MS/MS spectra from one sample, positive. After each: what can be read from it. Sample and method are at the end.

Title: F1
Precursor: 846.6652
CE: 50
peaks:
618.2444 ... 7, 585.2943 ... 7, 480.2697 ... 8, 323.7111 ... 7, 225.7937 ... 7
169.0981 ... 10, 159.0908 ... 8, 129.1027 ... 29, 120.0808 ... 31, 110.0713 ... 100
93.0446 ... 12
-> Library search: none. No formula scored well. Fragments with one fitting formula: 120.0808 C8H10N+, 110.0713 C5H8N3+, 93.0446 C5H5N2+. The spectrum may be mixed. Observed at 14.2 min.

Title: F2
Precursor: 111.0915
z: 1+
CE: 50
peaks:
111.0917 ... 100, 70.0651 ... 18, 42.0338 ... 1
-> Composition C6H11N2+; not identified further. This scan alone may not settle the call. Estimated probability 0.97. Observed at 14.2 min.
Fragment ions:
- 42.0338 C2H4N+ (loss of C4H7N)
- 70.0651 C4H8N+ (loss of C2H3N)
- 111.0917 C6H11N2+ precursor

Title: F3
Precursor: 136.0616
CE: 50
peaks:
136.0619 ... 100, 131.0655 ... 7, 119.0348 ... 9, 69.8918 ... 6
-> Composition C5H6N5+; not identified further. Observed at 14.2 min.

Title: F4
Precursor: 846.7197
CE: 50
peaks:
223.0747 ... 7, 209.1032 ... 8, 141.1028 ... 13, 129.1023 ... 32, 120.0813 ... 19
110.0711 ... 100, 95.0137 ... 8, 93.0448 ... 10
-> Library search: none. No formula scored well. Fragments with one fitting formula: 129.1023 C6H13N2O+, 110.0711 C5H8N3+, 93.0448 C5H5N2+. The spectrum may be mixed. Observed at 14.2 min.

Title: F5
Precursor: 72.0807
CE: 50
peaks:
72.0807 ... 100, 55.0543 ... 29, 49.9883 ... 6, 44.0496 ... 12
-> Ion C4H10N+, likely [M+H]+ of C4H9N; structure open. Estimated probability 0.80. Observed at 14.2 min.
Chance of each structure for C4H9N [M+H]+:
- Pyrrolidine, C1CCNC1 0.18
- but-1-en-2-amine, C=C(N)CC 0.03
- N-methylprop-1-en-2-amine, C=C(C)NC 0.03
- other 0.76
Fragment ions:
- 44.0496 C2H6N+ (loss of C2H4)
- 55.0543 C4H7+ (loss of NH3)
- 72.0807 C4H10N+ precursor

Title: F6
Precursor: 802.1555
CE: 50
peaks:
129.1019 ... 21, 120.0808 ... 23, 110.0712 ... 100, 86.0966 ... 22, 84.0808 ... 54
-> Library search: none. No formula scored well. Fragments with one fitting formula: 129.1019 C6H13N2O+, 120.0808 C8H10N+, 110.0712 C5H8N3+, 86.0966 C5H12N+, 84.0808 C5H10N+. The spectrum may be mixed. Observed at 14.2 min.

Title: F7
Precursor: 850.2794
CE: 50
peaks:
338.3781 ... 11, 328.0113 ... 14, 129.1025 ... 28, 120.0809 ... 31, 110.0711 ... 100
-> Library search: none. No formula scored well. Fragments with one fitting formula: 129.1025 C6H13N2O+, 120.0809 C8H10N+, 110.0711 C5H8N3+. Observed at 14.2 min.

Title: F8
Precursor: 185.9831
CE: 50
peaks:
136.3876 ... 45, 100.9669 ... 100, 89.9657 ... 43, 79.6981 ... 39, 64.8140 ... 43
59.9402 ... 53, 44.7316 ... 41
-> Likely inorganic or metal-containing ion. This scan alone may not settle the call. Estimated probability 0.78. Observed at 14.2 min.

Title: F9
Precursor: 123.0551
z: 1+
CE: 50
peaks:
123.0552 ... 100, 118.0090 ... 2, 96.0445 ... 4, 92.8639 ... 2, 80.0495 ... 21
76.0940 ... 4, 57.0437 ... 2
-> Tentatively Nicotinamide, NC(=O)c1cccnc1 (C6H6N2O, [M+H]+). Estimated probability 0.61. Observed at 14.2 min.
Chance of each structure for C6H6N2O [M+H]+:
- Nicotinamide, NC(=O)c1cccnc1 0.61
- Isonicotinamide, NC(=O)c1ccncc1 0.27
- other 0.12
Fragment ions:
- 57.0437 C2H5N2+ (loss of C4H2O)
- 80.0495 C5H6N+ (loss of HNCO)
- 96.0445 C5H6NO+ (loss of HCN)
- 123.0552 C6H7N2O+ precursor

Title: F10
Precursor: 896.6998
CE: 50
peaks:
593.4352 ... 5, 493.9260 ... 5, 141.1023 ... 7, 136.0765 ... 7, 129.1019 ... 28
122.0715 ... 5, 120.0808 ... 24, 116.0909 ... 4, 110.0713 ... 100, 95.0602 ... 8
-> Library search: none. No formula scored well. Fragments with one fitting formula: 141.1023 C7H13N2O+, 129.1019 C6H13N2O+, 122.0715 C6H8N3+, 120.0808 C8H10N+, 110.0713 C5H8N3+, 95.0602 C5H7N2+. The spectrum may be mixed. Observed at 14.2 min.

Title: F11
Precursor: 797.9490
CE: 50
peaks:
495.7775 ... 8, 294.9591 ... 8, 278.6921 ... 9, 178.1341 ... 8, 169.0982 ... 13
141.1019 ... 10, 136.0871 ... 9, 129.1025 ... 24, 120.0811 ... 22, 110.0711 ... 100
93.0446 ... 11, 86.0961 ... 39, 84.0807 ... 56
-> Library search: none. No formula scored well. Fragments with one fitting formula: 141.1019 C7H13N2O+, 136.0871 C7H10N3+, 129.1025 C6H13N2O+, 120.0811 C8H10N+, 110.0711 C5H8N3+, 93.0446 C5H5N2+, 86.0961 C5H12N+, 84.0807 C5H10N+. The spectrum may be mixed. Observed at 14.2 min.

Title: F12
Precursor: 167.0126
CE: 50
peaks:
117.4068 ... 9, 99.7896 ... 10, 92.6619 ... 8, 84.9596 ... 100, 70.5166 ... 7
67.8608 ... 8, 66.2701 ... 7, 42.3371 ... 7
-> Likely calcium adduct ion: CaC5H7N2O2+. This scan alone may not settle the call. Estimated probability 0.87. Observed at 14.2 min.

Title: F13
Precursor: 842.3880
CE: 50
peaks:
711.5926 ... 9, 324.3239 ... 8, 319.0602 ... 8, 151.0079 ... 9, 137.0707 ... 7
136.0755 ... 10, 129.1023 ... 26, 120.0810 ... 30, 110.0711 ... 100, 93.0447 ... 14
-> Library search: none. No formula scored well. Fragments with one fitting formula: 137.0707 C7H9N2O+, 136.0755 C8H10NO+, 129.1023 C6H13N2O+, 120.0810 C8H10N+, 110.0711 C5H8N3+, 93.0447 C5H5N2+. The spectrum may be mixed. Observed at 14.3 min.

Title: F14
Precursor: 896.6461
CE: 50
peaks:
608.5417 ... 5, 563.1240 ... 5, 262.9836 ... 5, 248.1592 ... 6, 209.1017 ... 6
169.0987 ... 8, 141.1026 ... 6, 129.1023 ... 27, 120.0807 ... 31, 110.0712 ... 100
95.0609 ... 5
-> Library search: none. No formula scored well. Fragments with one fitting formula: 141.1026 C7H13N2O+, 129.1023 C6H13N2O+, 120.0807 C8H10N+, 110.0712 C5H8N3+. The spectrum may be mixed. Observed at 14.2 min.

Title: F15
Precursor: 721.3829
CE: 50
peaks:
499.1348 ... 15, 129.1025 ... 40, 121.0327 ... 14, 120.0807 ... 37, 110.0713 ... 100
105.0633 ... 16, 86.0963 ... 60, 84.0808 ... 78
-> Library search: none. No formula scored well. Fragments with one fitting formula: 129.1025 C6H13N2O+, 120.0807 C8H10N+, 110.0713 C5H8N3+, 86.0963 C5H12N+, 84.0808 C5H10N+. The spectrum may be mixed. Observed at 14.2 min.

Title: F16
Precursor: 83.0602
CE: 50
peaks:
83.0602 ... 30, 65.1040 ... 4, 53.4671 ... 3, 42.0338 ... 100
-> Composition C4H7N2+; not identified further. This scan alone may not settle the call. Estimated probability 0.98. Observed at 14.2 min.
Fragment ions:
- 42.0338 C2H4N+ (loss of C2H3N)
- 83.0602 C4H7N2+ precursor

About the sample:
MS platform: Thermo Orbitrap Exploris 240
Run type: pooled QC
Sample: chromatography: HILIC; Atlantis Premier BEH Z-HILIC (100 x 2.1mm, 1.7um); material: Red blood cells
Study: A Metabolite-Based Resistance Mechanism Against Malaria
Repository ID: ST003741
